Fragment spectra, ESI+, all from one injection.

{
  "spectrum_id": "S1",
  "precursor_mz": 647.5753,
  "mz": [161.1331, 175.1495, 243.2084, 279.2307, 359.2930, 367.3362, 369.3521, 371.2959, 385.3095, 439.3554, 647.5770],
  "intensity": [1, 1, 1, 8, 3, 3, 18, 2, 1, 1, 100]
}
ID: A weak lead: CE 18:3, C45H74O2, [M+H]+. Confidence 0.52. Eluted at 9.3 min.
Assigned peaks: 647.5770: C45H75O2+ precursor; 439.3554: C30H47O2+; 385.3095: C26H41O2+; 371.2959: C25H39O2+; 369.3521: C27H45+; 367.3362: C27H43+; 359.2930: C24H39O2+; 279.2307: C18H31O2+; 175.1495: C13H19+; 161.1331: C12H17+

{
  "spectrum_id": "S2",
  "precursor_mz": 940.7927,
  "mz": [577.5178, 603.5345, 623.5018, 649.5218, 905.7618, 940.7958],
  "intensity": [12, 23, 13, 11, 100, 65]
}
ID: Ion formula probably C59H106NO7+. Eluted at 9.3 min.
Assigned peaks: 940.7958: C59H106NO7+ precursor; 905.7618: C59H101O6+; 623.5018: C41H67O4+; 603.5345: C39H71O4+; 577.5178: C37H69O4+

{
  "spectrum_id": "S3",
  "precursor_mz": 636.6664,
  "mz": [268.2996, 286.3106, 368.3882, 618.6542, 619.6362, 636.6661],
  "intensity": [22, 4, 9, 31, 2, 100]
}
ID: [M+H]+ of C42H85NO2; a weak lead is N-[(2S,3R)-3-hydroxyoctadecan-2-yl]tetracosanamide, CCCCCCCCCCCCCCCCCCCCCCCC(=O)NC(C)C(O)CCCCCCCCCCCCCCC or something close to it. Confidence 0.53. Eluted at 9.3 min.
Assigned peaks: 636.6661: C42H86NO2+ precursor; 619.6362: C42H83O2+; 618.6542: C42H84NO+; 368.3882: C24H50NO+; 286.3106: C18H40NO+; 268.2996: C18H38N+
Ranked candidates for C42H85NO2 [M+H]+: 0.53 N-[(2S,3R)-3-hydroxyoctadecan-2-yl]tetracosanamide, CCCCCCCCCCCCCCCCCCCCCCCC(=O)NC(C)C(O)CCCCCCCCCCCCCCC; 0.05 N-(1-hydroxyoctadecan-2-yl)tetracosanamide, CCCCCCCCCCCCCCCCCCCCCCCC(=O)NC(CO)CCCCCCCCCCCCCCCC; 0.42 none of these

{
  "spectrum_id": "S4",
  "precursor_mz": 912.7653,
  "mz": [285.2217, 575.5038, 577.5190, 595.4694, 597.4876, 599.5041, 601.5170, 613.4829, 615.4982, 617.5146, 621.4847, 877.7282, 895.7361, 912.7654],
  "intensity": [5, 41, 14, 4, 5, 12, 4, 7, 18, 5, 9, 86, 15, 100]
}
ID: Ion formula probably C57H102NO7+. Eluted at 9.1 min.
Assigned peaks: 912.7654: C57H102NO7+ precursor; 895.7361: C57H99O7+; 877.7282: C57H97O6+; 617.5146: C39H69O5+; 615.4982: C39H67O5+; 613.4829: C39H65O5+; 601.5170: C39H69O4+; 599.5041: C39H67O4+; 597.4876: C39H65O4+; 595.4694: C39H63O4+; 577.5190: C37H69O4+; 575.5038: C37H67O4+; 285.2217: C20H29O+

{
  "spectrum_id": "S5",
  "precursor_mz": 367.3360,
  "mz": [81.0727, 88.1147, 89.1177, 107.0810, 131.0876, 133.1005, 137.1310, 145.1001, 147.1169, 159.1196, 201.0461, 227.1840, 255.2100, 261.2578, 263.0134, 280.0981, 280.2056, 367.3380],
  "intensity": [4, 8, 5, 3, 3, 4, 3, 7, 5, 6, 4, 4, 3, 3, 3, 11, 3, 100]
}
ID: Ion formula probably C27H43+. Eluted at 9.4 min.

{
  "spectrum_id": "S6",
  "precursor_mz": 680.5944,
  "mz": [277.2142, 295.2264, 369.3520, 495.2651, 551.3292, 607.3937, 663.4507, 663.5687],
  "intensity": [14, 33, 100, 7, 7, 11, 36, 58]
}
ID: [M+NH4]+ of C45H74O3; a weak lead is CCCc1oc(CCCCCCCCC(=O)OC2CCC3(C)C(=CCC4C3CCC3(C)C(C(C)CCCC(C)C)CCC43)C2)c(C)c1C or something close to it. Confidence 0.52. Eluted at 9.4 min.
Assigned peaks: 663.5687: C45H75O3+; 369.3520: C27H45+; 295.2264: C18H31O3+

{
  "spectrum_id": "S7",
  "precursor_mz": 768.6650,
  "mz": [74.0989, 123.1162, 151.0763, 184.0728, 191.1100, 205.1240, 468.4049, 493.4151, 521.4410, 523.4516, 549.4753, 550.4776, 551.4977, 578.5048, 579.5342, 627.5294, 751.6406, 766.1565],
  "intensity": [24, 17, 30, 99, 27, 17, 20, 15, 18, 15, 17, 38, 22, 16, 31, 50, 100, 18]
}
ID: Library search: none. No confident formula. Precursor loses NH3 to 751.6406. Eluted at 9.5 min.

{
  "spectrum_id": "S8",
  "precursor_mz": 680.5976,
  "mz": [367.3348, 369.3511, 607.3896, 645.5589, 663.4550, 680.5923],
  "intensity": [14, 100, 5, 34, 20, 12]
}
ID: Ion C45H78NO3+, likely [M+NH4]+ of C45H74O3; structure open. Confidence 0.99. Eluted at 9.1 min.
Assigned peaks: 680.5923: C45H78NO3+ precursor; 645.5589: C45H73O2+; 369.3511: C27H45+; 367.3348: C27H43+

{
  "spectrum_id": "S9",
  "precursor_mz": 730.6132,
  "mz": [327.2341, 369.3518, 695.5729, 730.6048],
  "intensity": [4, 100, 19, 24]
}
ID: Likely the lipid CE 22:6;O (C49H76O3, [M+NH4]+). Confidence 0.85. Eluted at 9.1 min.
Assigned peaks: 695.5729: C49H75O2+; 369.3518: C27H45+; 327.2341: C22H31O2+

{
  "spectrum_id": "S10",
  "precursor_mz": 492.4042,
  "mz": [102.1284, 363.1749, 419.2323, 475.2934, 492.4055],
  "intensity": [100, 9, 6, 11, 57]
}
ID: Ion formula probably C30H54NO4+. The call may need more than this one scan. Confidence 0.65. Eluted at 9.4 min.

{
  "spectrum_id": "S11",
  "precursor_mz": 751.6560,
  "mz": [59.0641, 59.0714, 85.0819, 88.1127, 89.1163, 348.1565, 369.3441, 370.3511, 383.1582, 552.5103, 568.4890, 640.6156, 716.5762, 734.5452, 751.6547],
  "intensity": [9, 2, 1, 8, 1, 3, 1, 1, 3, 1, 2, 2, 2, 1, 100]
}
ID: Ion formula probably C45H87N2O6+. This ion alone may not settle the call. Eluted at 9.2 min.

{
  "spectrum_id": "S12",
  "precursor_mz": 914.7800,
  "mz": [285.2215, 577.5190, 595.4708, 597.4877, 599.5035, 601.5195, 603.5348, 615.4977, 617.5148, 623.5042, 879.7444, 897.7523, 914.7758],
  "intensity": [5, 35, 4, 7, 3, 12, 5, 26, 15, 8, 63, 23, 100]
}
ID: Ion formula probably C57H104NO7+. Eluted at 9.4 min.
Assigned peaks: 914.7758: C57H104NO7+ precursor; 897.7523: C57H101O7+; 879.7444: C57H99O6+; 617.5148: C39H69O5+; 615.4977: C39H67O5+; 603.5348: C39H71O4+; 601.5195: C39H69O4+; 599.5035: C39H67O4+; 597.4877: C39H65O4+; 577.5190: C37H69O4+; 285.2215: C20H29O+

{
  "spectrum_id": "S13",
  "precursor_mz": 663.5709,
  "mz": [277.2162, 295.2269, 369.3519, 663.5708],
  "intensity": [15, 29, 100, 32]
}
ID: Ion C45H75O3+, likely [M+H]+ of C45H74O3; structure open. Likely class: Steroids and steroid derivatives. Confidence 1.00. Eluted at 9.4 min.
Assigned peaks: 663.5708: C45H75O3+ precursor; 369.3519: C27H45+; 295.2269: C18H31O3+; 277.2162: C18H29O2+
Ranked candidates for C45H74O3 [M+H]+: 0.14 CCCCCc1oc(CCCCCCC(=O)OC2CCC3(C)C(=CCC4C3CCC3(C)C(C(C)CCCC(C)C)CCC43)C2)c(C)c1C; 0.86 none of these

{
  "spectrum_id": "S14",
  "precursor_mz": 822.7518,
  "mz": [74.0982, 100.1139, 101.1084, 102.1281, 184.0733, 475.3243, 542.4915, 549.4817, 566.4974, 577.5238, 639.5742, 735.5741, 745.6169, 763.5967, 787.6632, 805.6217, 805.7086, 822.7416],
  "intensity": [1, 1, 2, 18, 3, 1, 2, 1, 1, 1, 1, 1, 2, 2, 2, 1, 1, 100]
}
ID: Ion formula probably C51H100NO6+. A better scan would help confirm this. Confidence 0.82. Eluted at 9.5 min.
Assigned peaks: 577.5238: C37H69O4+; 184.0733: C9H12O4+•

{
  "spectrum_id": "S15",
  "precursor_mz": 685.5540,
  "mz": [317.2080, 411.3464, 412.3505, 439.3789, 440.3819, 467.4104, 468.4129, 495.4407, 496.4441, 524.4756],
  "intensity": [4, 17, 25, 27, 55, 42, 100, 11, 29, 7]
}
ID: Composition C45H74NaO3+; not identified further. This ion alone may not settle the call. Much of the strong signal is not assigned to this ion. Eluted at 9.1 min.

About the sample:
Run type: pooled QC
Method: positive mode
Study: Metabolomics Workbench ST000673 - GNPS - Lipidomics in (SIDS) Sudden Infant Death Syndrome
